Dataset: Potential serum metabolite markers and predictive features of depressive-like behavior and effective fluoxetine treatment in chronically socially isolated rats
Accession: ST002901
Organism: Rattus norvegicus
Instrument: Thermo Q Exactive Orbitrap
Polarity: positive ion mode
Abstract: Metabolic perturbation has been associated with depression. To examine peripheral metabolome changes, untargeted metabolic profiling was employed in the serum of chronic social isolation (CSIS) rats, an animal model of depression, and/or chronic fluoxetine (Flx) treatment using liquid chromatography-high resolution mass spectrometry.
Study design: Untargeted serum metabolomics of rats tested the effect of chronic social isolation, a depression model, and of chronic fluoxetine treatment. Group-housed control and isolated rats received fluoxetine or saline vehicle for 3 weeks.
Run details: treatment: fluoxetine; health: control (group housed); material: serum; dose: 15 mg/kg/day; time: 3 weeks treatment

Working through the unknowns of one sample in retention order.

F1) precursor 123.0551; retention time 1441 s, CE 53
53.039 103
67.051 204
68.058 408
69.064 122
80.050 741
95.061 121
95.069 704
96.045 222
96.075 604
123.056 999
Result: [M+H]+ of C6H6N2O: Nicotinamide, NC(=O)c1cccnc1. The spectrum may be mixed.

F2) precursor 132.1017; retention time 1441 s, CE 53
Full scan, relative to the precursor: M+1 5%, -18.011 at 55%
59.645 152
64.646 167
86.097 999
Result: Ion C6H14NO2+, likely [M+H]+ of C6H13NO2; structure open. Class: Carboxylic acids and derivatives. A better scan would help confirm this.
Chance of each structure for C6H13NO2 [M+H]+: Isoleucine, CCC(C)C(N)C(=O)O: 0.48; Leucine, CC(C)CC(N)C(=O)O: 0.08; Norleucine, CCCCC(N)C(=O)O: 0.03; other: 0.41
Peaks: 86.097 = C5H12N+ loss of CH2O2

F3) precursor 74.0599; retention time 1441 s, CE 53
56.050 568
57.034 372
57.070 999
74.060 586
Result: Ion C3H8NO+, likely [M+H]+ of C3H7NO; structure open. The spectrum may be mixed.

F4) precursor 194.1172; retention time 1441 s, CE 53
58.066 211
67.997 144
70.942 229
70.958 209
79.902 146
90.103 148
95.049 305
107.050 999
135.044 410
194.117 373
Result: Precursor loses C3H9N to 135.044.

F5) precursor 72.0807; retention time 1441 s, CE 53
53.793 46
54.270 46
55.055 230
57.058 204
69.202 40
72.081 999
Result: Ion C4H10N+, likely [M+H]+ of C4H9N; structure open.
Chance of each structure: Pyrrolidine, C1CCNC1 as [M+H]+: 0.26; 1-amino-2-methylpropan-2-ol, CC(C)(O)CN as [M+H-H2O]+: 0.05; other: 0.69
Peaks: 55.055 = C4H7+ loss of NH3; 72.081 = C4H10N+ precursor

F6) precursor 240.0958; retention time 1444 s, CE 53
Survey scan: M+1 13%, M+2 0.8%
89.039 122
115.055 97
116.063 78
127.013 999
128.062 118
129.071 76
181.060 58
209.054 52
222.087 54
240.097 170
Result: Ion formula C13H17ClNO+; adduct and structure open. The selected precursor is its M+2 isotope peak.

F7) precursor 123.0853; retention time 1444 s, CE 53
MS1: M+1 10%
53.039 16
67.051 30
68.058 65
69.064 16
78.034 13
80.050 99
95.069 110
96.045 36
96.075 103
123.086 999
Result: Precursor loses HCN to 96.075.

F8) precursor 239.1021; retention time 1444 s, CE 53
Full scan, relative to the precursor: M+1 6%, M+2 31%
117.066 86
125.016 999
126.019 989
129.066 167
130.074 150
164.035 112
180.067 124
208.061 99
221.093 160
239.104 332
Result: Ion formula C13H17ClNO+; adduct and structure open. The selected precursor is its M+1 isotope peak.

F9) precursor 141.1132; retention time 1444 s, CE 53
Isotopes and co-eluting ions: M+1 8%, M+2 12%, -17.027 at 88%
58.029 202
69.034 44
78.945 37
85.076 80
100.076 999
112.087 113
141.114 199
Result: Ion formula C6H13N4+; adduct and structure open. Some main peaks are unassigned, so the spectrum may be mixed.

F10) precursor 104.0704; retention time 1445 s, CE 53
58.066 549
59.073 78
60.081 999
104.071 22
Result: Ion C4H10NO2+, likely [M+H]+ of C4H9NO2; structure open. The spectrum may be mixed.
Peaks: 58.066 = C3H8N+ loss of CH2O2; 60.081 = C3H10N+ loss of CO2; 104.071 = C4H10NO2+ precursor

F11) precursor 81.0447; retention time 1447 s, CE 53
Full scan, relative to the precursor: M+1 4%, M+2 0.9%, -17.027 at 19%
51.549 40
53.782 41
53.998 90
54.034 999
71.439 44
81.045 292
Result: Ion C4H5N2+, likely [M+H]+ of C4H4N2; structure open.
Chance of each structure for C4H4N2 [M+H]+: Pyrimidine, c1cncnc1: 0.29; Pyridazine, c1ccnnc1: 0.07; Pyrazine, c1cnccn1: 0.07; other: 0.57
Peaks: 54.034 = C3H4N+ loss of HCN; 81.045 = C4H5N2+ precursor

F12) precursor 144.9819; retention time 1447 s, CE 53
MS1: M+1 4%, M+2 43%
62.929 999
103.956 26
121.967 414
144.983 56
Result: Likely inorganic or metal-containing ion.

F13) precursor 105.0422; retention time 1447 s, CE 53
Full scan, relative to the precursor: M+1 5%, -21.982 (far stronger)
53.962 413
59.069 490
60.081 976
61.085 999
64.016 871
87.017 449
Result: Ion formula C4H6N2Na+; adduct and structure open. Another ion of the same compound would help confirm this.

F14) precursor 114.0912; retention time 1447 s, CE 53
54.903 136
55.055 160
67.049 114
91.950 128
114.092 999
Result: Ion formula C6H12NO+; adduct and structure open. The spectrum may be mixed.

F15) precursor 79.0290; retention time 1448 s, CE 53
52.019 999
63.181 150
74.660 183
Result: Ion formula C4H3N2+; adduct and structure open. A better scan would help confirm this.
Peaks: 52.019 = C3H2N+ loss of HCN

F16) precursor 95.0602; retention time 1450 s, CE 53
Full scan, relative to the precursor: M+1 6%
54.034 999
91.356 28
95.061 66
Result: Ion formula C5H7N2+; adduct and structure open. A better scan would help confirm this.
Peaks: 54.034 = C3H4N+ loss of C2H3N; 95.061 = C5H7N2+ precursor

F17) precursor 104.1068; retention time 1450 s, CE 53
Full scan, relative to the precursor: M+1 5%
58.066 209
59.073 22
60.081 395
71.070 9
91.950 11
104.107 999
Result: [M]+ of C5H14NO; a weak lead is Choline, C[N+](C)(C)CCO or something close to it. Class: Organonitrogen compounds.
Chance of each structure for C5H14NO [M]+: Choline, C[N+](C)(C)CCO: 0.48; other: 0.52
Peaks: 58.066 = C3H8N+ loss of C2H6O; 60.081 = C3H10N+ loss of C2H4O; 104.107 = C5H14NO+ precursor

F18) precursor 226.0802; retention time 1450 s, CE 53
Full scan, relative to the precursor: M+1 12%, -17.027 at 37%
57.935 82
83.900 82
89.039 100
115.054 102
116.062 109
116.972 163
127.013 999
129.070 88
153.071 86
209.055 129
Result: Ion formula C12H15ClNO+; adduct and structure open. The selected precursor is its M+2 isotope peak.

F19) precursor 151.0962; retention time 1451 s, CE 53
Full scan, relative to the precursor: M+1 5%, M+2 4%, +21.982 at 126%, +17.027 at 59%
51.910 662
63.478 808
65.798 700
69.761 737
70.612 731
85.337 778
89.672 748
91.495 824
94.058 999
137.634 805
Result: Tentative composition C6H15O4+. A better scan would help confirm this. Some main peaks are unassigned, so the spectrum may be mixed.

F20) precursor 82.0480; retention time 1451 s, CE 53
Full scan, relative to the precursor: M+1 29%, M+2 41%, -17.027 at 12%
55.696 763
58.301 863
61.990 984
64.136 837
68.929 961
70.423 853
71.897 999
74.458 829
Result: Tentative composition C4H5N2+. The selected precursor is its M+1 isotope peak.

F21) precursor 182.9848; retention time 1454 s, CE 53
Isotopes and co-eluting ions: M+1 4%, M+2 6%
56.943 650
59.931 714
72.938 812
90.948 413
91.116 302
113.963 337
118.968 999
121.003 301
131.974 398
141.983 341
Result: Likely inorganic or metal-containing ion.

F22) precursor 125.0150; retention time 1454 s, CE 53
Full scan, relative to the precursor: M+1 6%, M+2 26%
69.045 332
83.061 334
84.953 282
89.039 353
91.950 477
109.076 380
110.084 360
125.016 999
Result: Tentative composition C7H6Cl+. A better scan would help confirm this.

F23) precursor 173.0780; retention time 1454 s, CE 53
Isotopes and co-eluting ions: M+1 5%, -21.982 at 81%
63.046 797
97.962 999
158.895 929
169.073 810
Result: Tentative composition C6H14NaO4+. Another ion of the same compound would help confirm this. Some main peaks are unassigned, so the spectrum may be mixed.

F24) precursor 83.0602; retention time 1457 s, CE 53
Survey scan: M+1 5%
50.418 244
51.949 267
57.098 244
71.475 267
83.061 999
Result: Ion formula C4H7N2+; adduct and structure open. A better scan would help confirm this. Some main peaks are unassigned, so the spectrum may be mixed.

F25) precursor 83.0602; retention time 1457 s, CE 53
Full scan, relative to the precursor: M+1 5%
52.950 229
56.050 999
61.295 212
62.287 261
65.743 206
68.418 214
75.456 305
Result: Ion formula C4H7N2+; adduct and structure open. A better scan would help confirm this. Some main peaks are unassigned, so the spectrum may be mixed.

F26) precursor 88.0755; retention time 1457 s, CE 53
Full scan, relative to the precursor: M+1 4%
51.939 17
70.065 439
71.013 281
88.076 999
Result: Ion C4H10NO+, likely [M+H]+ of C4H9NO; structure open.
Chance of each structure for C4H9NO [M+H]+: 2-(1-Aziridinyl)ethanol, OCCN1CC1: 0.26; (1-methylaziridin-2-yl)methanol, CN1CC1CO: 0.05; 1-(methylamino)prop-2-en-1-ol, C=CC(O)NC: 0.05; other: 0.64
Peaks: 70.065 = C4H8N+ loss of H2O; 88.076 = C4H10NO+ precursor

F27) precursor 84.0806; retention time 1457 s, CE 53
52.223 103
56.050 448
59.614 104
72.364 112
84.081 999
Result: Ion formula C5H10N+; adduct and structure open. A better scan would help confirm this. The spectrum may be mixed.
Chance of each structure: Prolinol, OCC1CCCN1 as [M+H-H2O]+: 0.24; piperidin-3-ol, OC1CCCNC1 as [M+H-H2O]+: 0.09; Tetrahydropyridine, C1=CNCCC1 as [M+H]+: 0.04; other: 0.63
Peaks: 56.050 = C3H6N+ loss of C2H4; 84.081 = C5H10N+ precursor

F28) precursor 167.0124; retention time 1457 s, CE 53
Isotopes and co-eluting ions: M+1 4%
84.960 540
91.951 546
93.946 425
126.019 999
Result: Likely inorganic or metal-containing ion.

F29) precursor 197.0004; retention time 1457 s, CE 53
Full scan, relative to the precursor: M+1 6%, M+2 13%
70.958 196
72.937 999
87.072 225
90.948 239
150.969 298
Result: Likely inorganic or metal-containing ion.

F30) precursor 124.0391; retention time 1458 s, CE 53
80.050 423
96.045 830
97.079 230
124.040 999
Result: Ion C6H6NO2+, likely [M+H]+ of C6H5NO2; structure open. The spectrum may be mixed.
Chance of each structure for C6H5NO2 [M+H]+: nicotinic acid, O=C(O)c1cccnc1: 0.48; Isonicotinic acid, O=C(O)c1ccncc1: 0.14; Picolinic acid, O=C(O)c1ccccn1: 0.04; other: 0.34
Peaks: 80.050 = C5H6N+ loss of CO2; 96.045 = C5H6NO+ loss of CO; 124.040 = C6H6NO2+ precursor
